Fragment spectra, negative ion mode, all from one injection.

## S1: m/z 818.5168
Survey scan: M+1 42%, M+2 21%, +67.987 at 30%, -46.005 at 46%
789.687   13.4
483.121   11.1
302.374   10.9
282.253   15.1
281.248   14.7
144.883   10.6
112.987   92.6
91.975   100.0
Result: Tentative composition C40H78NNaO12P-. This ion alone may not settle the call. Estimated probability 0.72. Observed at 518 s. Energy setting: 27.5.

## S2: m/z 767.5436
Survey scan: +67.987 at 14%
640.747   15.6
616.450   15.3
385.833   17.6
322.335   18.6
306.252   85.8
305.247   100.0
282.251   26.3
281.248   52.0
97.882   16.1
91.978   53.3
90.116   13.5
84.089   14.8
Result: Tentative composition C43H77NO8P-. The selected precursor is its M+1 isotope peak. Observed at 608 s. Energy setting: 27.5.

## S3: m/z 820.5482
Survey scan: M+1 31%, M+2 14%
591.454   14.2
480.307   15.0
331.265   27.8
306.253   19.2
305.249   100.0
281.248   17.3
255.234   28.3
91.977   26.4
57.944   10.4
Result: Tentative composition C46H79NO9P-. Estimated probability 0.60. Observed at 612 s. Energy setting: 27.5.
Peak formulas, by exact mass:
  m/z 480.307 C23H47NO7P-
  m/z 331.265 C22H35O2-
  m/z 305.249 C20H33O2-
  m/z 281.248 C18H33O2-
  m/z 255.234 C16H31O2-

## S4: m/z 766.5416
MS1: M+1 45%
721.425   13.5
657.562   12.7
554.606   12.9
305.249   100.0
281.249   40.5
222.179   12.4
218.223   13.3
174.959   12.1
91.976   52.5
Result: Tentatively the lipid PE 38:4 (C43H78NO8P, [M-H]-). Estimated probability 0.59. Observed at 620 s. Energy setting: 27.5.
Peak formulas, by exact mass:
  m/z 305.249 C20H33O2-
  m/z 281.249 C18H33O2-

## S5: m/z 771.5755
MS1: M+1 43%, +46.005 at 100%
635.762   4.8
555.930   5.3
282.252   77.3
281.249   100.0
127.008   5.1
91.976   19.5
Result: Probably PE 38:2, C43H82NO8P, as [M-H]-. The selected precursor is its M+1 isotope peak. Estimated probability 0.88. Observed at 628 s. Energy setting: 27.5.

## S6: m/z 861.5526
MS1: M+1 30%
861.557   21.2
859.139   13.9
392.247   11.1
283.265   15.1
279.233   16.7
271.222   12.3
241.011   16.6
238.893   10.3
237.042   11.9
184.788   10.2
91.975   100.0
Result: Likely formula C45H83O13P ([M-H]-, ion C45H82O13P-). Likely class: Glycerophospholipids. Estimated probability 0.71. Observed at 642 s. Energy setting: 27.5.
Peak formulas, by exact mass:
  m/z 861.557 C45H82O13P- precursor
  m/z 283.265 C18H35O2-
  m/z 279.233 C18H31O2-
  m/z 241.011 C6H10O8P-
  m/z 237.042 C11H9O6-

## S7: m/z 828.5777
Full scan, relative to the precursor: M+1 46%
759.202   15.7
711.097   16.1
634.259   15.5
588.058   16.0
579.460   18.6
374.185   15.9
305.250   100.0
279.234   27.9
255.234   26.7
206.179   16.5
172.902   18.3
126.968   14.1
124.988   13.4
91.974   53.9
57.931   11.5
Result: Probably PC 36:3, C44H82NO8P, as [M+HCOO]-. Observed at 672 s. Energy setting: 27.5.

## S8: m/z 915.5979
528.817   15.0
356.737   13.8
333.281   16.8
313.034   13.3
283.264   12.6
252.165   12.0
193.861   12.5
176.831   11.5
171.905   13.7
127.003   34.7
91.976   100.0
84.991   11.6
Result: Likely formula C49H89O13P ([M-H]-, ion C49H88O13P-). This scan alone may not settle the call. Estimated probability 0.78. Observed at 763 s. Energy setting: 27.5.
Peak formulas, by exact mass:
  m/z 333.281 C22H37O2-
  m/z 283.264 C18H35O2-
  m/z 127.003 C5H3O4-

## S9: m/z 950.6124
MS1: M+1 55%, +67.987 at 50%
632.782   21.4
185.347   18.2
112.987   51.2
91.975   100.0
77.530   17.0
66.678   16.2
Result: Tentatively the lipid PS 44:6 (C50H86NO10P, [M+CH3COO]-). Estimated probability 0.53. Observed at 800 s. Energy setting: 27.5.
Peak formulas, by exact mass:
  m/z 112.987 C4HO4-

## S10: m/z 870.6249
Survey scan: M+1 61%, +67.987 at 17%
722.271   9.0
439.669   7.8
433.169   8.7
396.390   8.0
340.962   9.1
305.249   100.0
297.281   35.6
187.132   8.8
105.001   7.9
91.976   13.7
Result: Tentative composition C48H89NO10P-. Observed at 819 s. Energy setting: 27.5.
Peak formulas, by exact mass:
  m/z 305.249 C20H33O2-
  m/z 297.281 C19H37O2-

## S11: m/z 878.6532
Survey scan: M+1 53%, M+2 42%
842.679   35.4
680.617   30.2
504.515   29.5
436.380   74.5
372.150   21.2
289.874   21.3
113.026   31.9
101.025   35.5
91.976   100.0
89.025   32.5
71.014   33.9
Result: Losses from the precursor: HCl to 842.679. By mass alone: 113.026 C5H5O3-, 89.025 C3H5O3-, 71.014 C3H3O2-. Often a marker: 113.026 (hexuronic acid or hexose fragment), 89.025 (lactate); isomers are possible. Observed at 835 s. Energy setting: 27.5.

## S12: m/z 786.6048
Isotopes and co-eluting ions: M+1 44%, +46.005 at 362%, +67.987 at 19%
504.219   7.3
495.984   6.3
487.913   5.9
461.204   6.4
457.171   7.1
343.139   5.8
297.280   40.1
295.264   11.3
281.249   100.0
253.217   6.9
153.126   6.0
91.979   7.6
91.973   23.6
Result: Tentative composition C44H85NO8P-. This ion alone may not settle the call. Estimated probability 0.54. Observed at 852 s. Energy setting: 27.5.
Peak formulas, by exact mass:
  m/z 297.280 C19H37O2-
  m/z 295.264 C19H35O2-
  m/z 281.249 C18H33O2-
  m/z 253.217 C16H29O2-

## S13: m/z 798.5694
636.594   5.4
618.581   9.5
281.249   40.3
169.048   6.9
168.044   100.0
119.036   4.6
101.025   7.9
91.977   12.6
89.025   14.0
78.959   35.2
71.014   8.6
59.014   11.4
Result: By mass alone: 89.025 C3H5O3-, 71.014 C3H3O2-, 59.014 C2H3O2-. The spectrum may be mixed. Observed at 900 s. Energy setting: 27.5.

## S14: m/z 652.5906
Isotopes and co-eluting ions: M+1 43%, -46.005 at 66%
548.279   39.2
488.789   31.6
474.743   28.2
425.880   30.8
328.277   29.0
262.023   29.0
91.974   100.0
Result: Reads as inorganic or metal-containing ion. Estimated probability 0.65. Observed at 967 s. Energy setting: 27.5.

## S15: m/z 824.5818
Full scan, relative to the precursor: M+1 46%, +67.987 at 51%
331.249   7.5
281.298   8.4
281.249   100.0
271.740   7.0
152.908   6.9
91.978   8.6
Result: Tentatively the lipid PC 38:4;O (C46H84NO9P, [M-H]-). Estimated probability 0.59. Observed at 981 s. Energy setting: 27.5.
Peak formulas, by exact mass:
  m/z 331.249 C18H35O5-
  m/z 281.249 C18H33O2-

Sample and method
Organism or sample type: Mus musculus
Mass spectrometer: Thermo Q Exactive Orbitrap
Run details: treatment: vehicle; material: blood plasma; medium: linoleic acid-enriched diet; diet: LA; sample source: Plasma; chromatography: Reversed phase; Thermo Acclaim C30 (150 x 2.1mm,3um)
Title: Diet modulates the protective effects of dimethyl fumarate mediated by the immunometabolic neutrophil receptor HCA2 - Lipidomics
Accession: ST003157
